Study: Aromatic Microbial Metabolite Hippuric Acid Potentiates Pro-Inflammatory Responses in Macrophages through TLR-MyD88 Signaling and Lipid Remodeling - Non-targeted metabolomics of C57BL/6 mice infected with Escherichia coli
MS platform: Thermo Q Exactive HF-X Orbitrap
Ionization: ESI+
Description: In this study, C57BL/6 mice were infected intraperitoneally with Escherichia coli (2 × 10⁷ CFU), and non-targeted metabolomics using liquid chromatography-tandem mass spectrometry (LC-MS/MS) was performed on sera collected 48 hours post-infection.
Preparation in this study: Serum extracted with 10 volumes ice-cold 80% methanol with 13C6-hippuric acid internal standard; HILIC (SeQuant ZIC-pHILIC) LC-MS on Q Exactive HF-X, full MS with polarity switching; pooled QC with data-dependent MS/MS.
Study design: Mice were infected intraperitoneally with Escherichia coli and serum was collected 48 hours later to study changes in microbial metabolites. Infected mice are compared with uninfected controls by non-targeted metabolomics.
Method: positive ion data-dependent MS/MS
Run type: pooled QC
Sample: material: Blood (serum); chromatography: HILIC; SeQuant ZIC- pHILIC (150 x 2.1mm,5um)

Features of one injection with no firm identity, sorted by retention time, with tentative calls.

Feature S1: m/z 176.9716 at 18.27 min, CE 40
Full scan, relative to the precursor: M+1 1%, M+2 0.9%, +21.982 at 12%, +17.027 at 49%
78.995=0.02  97.005=0.02  98.984=0.29  140.951=0.02  149.024=0.03  158.961=1.00(CH5O5P2+ (loss of H2O))  176.972=0.49(CH7O6P2+ (precursor))
Interpretation: [M+H]+ of CH6O6P2; a weak lead is Medronic acid, O=P(O)(O)CP(=O)(O)O or something close to it. Likely class: Organic phosphonic acids and derivatives.
Candidates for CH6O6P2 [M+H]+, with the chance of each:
  Medronic acid, O=P(O)(O)CP(=O)(O)O, p=0.47
  none of these, p=0.53

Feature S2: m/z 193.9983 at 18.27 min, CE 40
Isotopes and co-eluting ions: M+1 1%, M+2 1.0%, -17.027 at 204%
71.073=0.04  72.081=0.23  98.984=0.17  123.011=0.11  135.044=0.03  158.961=0.52(CH5O5P2+ (loss of H2O + NH3))  176.972=1.00(CH7O6P2+ (loss of NH3))
Interpretation: [M+NH4]+ of CH6O6P2, probably Medronic acid, O=P(O)(O)CP(=O)(O)O.
Candidates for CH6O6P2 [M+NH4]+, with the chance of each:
  Medronic acid, O=P(O)(O)CP(=O)(O)O, p=0.80
  none of these, p=0.20

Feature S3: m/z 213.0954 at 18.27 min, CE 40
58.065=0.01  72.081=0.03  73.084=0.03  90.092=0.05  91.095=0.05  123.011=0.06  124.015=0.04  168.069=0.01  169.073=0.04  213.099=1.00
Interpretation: By mass alone: 90.092 C4H12NO+, 58.065 C3H8N+. The spectrum may be mixed.

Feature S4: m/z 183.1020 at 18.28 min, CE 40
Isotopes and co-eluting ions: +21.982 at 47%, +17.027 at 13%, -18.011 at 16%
95.086=0.58(C7H11+ (loss of C3H4O3))  97.029=0.85(C5H5O2+ (loss of C5H10O))  98.984=1.00  105.034=0.63(C7H5O+ (loss of C3H10O2))  113.096=0.58(C7H13O+ (loss of C3H2O2))  123.081=0.59(C8H11O+ (loss of C2H4O2))  127.016=0.36  147.081=0.20(C10H11O+ (loss of 2 H2O))  155.106=0.19(C9H15O2+ (loss of CO))  183.103=0.68(C10H15O3+ (precursor))
Interpretation: Composition C10H15O3+; not identified further.

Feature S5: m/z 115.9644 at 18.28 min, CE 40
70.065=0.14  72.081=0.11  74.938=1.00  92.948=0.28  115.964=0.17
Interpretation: Reads as inorganic or metal-containing ion. The spectrum may be mixed.

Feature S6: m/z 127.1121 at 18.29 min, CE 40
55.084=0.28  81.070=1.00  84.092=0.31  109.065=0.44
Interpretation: Composition C8H15O+; not identified further. The spectrum may be mixed.

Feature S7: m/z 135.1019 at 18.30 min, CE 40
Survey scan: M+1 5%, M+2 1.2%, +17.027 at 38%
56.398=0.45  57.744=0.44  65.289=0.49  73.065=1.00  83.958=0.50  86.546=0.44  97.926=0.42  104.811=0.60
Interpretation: Ion C6H15O3+, likely [M+H]+ of C6H14O3; structure open. Much of the strong signal is not assigned to this ion.

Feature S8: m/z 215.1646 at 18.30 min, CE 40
59.049=0.12(C3H7O+)  71.049=0.17(C4H7O+)  72.081=0.15  90.091=0.26  91.094=0.27  109.101=0.16(C8H13+)  125.007=0.32  126.010=0.24  127.112=1.00(C8H15O+ (loss of C4H8O2))  171.067=0.12
Interpretation: Ion C12H23O3+, likely [M+H]+ of C12H22O3; structure open. The spectrum may be mixed.

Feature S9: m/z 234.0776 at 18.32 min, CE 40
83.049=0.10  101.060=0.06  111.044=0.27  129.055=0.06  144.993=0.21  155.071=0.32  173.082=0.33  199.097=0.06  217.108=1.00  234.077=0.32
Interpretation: Ion formula probably C7H17NNaO4S+. Much of the strong signal is not assigned to this ion. The spectrum may be mixed.

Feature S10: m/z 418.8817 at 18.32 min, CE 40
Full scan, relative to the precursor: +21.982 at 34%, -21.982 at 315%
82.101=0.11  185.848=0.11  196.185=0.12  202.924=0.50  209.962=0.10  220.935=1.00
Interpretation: Reads as inorganic or metal-containing ion.

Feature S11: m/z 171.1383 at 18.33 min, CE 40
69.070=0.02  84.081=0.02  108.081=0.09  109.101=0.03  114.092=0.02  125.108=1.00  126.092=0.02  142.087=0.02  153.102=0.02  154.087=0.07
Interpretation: Ion formula probably C10H19O2+. The spectrum may be mixed.

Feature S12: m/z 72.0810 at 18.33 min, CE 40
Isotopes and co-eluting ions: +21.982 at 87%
55.055=0.07(C4H7+ (loss of NH3))  57.058=0.04  70.065=0.02  72.081=1.00(C4H10N+ (precursor))
Interpretation: Composition C4H10N+; not identified further. May be an in-source fragment.

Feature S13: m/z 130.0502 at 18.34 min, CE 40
57.070=0.22  73.986=0.20(CNO3+ (loss of C4H8))  84.044=1.00(C4H6NO+ (loss of CH2O2))
Interpretation: Ion C5H8NO3+, likely [M+H]+ of C5H7NO3; structure open. The spectrum may be mixed.
Candidates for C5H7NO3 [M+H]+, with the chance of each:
  Pyroglutamic acid, O=C1CCC(C(=O)O)N1, p=0.30
  none of these, p=0.70

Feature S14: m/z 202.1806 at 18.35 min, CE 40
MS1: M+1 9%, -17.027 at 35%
56.069=0.03  62.060=0.15(C2H8NO+)  70.939=0.03  84.081=0.03(C5H10N+)  85.065=0.06(C5H9O+)  102.092=0.51(C5H12NO+)  158.961=0.03  167.106=0.03  202.181=1.00(C11H24NO2+ (precursor))
Interpretation: [M+H]+ of C11H23NO2; a weak lead is 4-Hydroxy-1-(2-hydroxyethyl)-2,2,6,6-tetramethylpiperidine, CC1(C)CC(O)CC(C)(C)N1CCO or something close to it. Likely class: Piperidines.
Candidates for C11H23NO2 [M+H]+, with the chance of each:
  4-Hydroxy-1-(2-hydroxyethyl)-2,2,6,6-tetramethylpiperidine, CC1(C)CC(O)CC(C)(C)N1CCO, p=0.38
  1-(2-hydroxyethyl)-2,2,5,6-tetramethylpiperidin-4-ol, CC1C(O)CC(C)(C)N(CCO)C1C, p=0.04
  1-(2-hydroxyethyl)-2,2,5,5-tetramethylpiperidin-4-ol, CC1(C)CN(CCO)C(C)(C)CC1O, p=0.04
  none of these, p=0.54

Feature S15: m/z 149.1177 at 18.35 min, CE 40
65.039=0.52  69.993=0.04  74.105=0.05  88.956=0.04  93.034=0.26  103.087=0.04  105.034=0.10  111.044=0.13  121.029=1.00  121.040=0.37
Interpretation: Ion formula probably C7H17O3+. The spectrum may be mixed.

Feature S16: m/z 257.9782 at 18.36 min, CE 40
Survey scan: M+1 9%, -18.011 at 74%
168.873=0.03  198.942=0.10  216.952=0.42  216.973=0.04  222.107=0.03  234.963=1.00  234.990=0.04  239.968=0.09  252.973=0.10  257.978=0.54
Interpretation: Reads as inorganic or metal-containing ion.

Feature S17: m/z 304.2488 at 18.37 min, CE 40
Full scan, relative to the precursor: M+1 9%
69.070=0.59(C5H9+)  111.117=1.00(C8H15+)  195.999=0.10  199.171=0.24  257.946=0.21  278.313=0.12
Interpretation: [M+NH4]+ of C16H30O4; probably 2,2,4-Trimethyl-1,3-pentadienol diisobutyrate, CC(C)C(=O)OCC(C)(C)C(OC(=O)C(C)C)C(C)C or a near isomer.
Candidates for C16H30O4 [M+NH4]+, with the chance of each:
  2,2,4-Trimethyl-1,3-pentadienol diisobutyrate, CC(C)C(=O)OCC(C)(C)C(OC(=O)C(C)C)C(C)C, p=0.44
  none of these, p=0.56

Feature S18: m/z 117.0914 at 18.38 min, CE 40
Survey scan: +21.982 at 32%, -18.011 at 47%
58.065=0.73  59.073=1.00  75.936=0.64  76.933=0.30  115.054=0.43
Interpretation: Ion formula probably C6H13O2+. Much of the strong signal is not assigned to this ion.

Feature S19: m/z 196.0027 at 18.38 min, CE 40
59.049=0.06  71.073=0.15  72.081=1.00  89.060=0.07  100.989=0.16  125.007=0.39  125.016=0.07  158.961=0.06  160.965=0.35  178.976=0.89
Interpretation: Reads as inorganic or metal-containing ion. The spectrum may be mixed.

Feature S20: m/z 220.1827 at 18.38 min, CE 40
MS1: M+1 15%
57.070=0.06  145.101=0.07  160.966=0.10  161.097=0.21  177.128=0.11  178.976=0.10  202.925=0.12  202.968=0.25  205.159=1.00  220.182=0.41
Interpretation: By mass alone: 145.101 C11H13+, 57.070 C4H9+.

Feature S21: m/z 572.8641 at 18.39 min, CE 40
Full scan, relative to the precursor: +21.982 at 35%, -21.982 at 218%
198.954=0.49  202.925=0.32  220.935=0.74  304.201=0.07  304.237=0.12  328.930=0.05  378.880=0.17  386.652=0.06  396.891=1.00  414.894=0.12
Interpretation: Reads as inorganic or metal-containing ion.

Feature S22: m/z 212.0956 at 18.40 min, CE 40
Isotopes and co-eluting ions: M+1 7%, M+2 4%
58.066=0.25(C3H8N+)  59.050=0.13(C3H7O+)  72.081=0.62(C4H10N+)  88.076=0.10(C4H10NO+)  90.092=0.94(C4H12NO+)  91.095=0.05  123.011=0.07(C3H7O3S+ (loss of C4H11NO))  125.007=1.00  141.000=0.04  170.064=0.35
Interpretation: Ion C7H18NO4S+, likely [M+H]+ of C7H17NO4S; structure open. Likely class: Organic sulfonic acids and derivatives.
Candidates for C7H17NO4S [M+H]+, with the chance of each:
  C[N+](C)(CCO)CCCS(=O)(=O)[O-], p=0.34
  CCN(CCO)CCCS(=O)(=O)O (in silico), p=0.04
  none of these, p=0.62

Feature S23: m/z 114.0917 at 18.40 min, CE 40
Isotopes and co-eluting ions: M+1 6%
57.954=0.19  69.070=1.00(C5H9+ (loss of CH3NO))  70.073=0.26  73.065=0.29(C4H9O+ (loss of C2H3N))  79.039=0.21  80.058=0.57  97.065=0.35(C6H9O+ (loss of NH3))  98.060=0.20(C5H8NO+ (loss of CH4))
Interpretation: Ion C6H12NO+, likely [M+H]+ of C6H11NO; structure open.

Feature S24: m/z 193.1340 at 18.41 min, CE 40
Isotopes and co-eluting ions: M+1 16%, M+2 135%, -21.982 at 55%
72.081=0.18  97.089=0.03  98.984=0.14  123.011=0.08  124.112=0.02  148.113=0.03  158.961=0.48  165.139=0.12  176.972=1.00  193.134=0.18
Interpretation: Ion formula probably C11H17N2O+. This spectrum alone may not be enough to confirm it. Much of the strong signal is not assigned to this ion.

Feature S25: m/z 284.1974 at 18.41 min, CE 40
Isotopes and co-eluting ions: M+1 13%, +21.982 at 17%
68.986=0.36  239.139=1.00(C12H19N2O3+ (loss of C2H7N))  248.181=0.45
Interpretation: Ion formula probably C14H26N3O3+.

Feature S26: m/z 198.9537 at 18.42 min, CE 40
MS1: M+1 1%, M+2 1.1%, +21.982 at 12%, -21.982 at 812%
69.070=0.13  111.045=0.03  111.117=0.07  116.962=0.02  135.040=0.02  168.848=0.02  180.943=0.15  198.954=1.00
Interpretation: [M+Na]+ of CH6O6P2, probably Medronic acid, O=P(O)(O)CP(=O)(O)O.

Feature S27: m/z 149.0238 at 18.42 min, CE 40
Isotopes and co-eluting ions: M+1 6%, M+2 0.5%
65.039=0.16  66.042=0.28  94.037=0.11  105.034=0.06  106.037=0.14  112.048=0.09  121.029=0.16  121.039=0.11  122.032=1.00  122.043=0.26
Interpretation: Ion formula probably C8H5O3+. Much of the strong signal is not assigned to this ion.

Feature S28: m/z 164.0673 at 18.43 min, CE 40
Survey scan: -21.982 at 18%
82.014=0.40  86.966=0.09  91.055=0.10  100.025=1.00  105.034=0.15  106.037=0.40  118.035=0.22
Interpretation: Probably not a sample metabolite as such: magnesium adduct ion, MgC6H10N3O+.

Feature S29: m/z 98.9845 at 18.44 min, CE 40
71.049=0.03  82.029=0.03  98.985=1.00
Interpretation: Ion formula probably H4O4P+. May be an in-source fragment.

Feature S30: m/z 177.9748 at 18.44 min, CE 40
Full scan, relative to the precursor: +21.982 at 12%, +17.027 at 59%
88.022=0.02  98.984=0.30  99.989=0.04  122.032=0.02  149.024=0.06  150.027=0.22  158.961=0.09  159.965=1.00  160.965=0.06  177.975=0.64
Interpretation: Composition CH7O6P2+; not identified further. The selected precursor is its M+1 isotope peak.

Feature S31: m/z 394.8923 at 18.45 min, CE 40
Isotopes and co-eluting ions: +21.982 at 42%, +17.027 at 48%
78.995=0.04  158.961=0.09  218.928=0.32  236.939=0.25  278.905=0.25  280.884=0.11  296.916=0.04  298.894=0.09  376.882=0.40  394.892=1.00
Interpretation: Reads as inorganic or metal-containing ion.

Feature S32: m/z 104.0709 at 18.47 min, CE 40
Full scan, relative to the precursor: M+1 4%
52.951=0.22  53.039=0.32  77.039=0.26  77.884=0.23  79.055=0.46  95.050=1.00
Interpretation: Ion formula probably C4H10NO2+. Much of the strong signal is not assigned to this ion.

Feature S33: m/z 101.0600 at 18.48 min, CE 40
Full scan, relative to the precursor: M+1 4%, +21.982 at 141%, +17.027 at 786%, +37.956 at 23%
55.055=1.00(C4H7+ (loss of CH2O2))  59.050=0.53(C3H7O+ (loss of C2H2O))  66.885=0.23  83.049=0.40(C5H7O+ (loss of H2O))  87.974=0.23  101.060=0.60(C5H9O2+ (precursor))
Interpretation: [M+H]+ of C5H8O2; a weak lead is 5-valerolactone, O=C1CCCCO1 or something close to it.
Candidates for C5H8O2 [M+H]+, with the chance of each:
  5-valerolactone, O=C1CCCCO1, p=0.48
  Gamma-Valerolactone, CC1CCC(=O)O1, p=0.07
  CC1COC(=O)C1, p=0.04
  none of these, p=0.41

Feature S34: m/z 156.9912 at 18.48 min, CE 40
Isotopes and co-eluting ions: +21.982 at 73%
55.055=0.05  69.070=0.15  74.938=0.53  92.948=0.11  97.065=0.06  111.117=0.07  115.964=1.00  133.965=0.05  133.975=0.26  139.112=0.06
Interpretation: Reads as inorganic or metal-containing ion.
